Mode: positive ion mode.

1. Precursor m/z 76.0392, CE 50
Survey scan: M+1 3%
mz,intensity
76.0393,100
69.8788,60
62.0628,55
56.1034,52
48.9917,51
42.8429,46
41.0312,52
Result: Ion formula probably C2H6NO2+. Some main peaks are unassigned, so the spectrum may be mixed. Retention 17.8 min.

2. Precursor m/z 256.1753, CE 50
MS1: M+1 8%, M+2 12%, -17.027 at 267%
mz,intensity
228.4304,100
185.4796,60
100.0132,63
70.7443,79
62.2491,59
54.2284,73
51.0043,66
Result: Ion formula probably C10H26NO6+. This ion alone may not settle the call. Some main peaks are unassigned, so the spectrum may be mixed. Retention 17.9 min.

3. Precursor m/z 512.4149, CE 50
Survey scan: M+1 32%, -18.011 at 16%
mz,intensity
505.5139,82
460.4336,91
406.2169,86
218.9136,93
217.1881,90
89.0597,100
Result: Ion formula probably C26H58NO8+. A better scan would help confirm this. Some main peaks are unassigned, so the spectrum may be mixed. Retention 17.9 min.

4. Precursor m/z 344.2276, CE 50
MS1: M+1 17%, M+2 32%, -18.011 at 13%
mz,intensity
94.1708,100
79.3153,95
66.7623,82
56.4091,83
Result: Ion formula probably C14H34NO8+. A better scan would help confirm this. Some main peaks are unassigned, so the spectrum may be mixed. Retention 17.9 min.

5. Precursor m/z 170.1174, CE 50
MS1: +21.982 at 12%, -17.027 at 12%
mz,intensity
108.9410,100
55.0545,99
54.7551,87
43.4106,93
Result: The ion is C9H16NO2+. A better scan would help confirm this. Some main peaks are unassigned, so the spectrum may be mixed. Retention 17.9 min.

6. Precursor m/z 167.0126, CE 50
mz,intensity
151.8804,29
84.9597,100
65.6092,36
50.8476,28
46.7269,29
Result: Reads as calcium adduct ion (CaC5H7N2O2+). A better scan would help confirm this. The spectrum may be mixed. Retention 17.9 min.

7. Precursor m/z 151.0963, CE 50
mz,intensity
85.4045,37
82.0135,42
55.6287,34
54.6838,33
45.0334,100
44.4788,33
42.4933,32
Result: Likely formula C6H14O4 ([M+H]+, ion C6H15O4+). Some main peaks are unassigned, so the spectrum may be mixed. The spectrum may be mixed. Retention 17.9 min.

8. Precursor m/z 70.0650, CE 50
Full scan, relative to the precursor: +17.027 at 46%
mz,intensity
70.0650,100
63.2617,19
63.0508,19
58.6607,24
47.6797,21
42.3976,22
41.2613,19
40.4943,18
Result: The ion is C4H8N+. May be an in-source fragment. Some main peaks are unassigned, so the spectrum may be mixed. Retention 17.9 min.

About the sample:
Species: Homo sapiens (uninfected)
Mass spectrometer: Thermo Orbitrap Exploris 240
Time: 8 h
Health: uninfected
Dose: 41 µM
Material: red blood cells
Run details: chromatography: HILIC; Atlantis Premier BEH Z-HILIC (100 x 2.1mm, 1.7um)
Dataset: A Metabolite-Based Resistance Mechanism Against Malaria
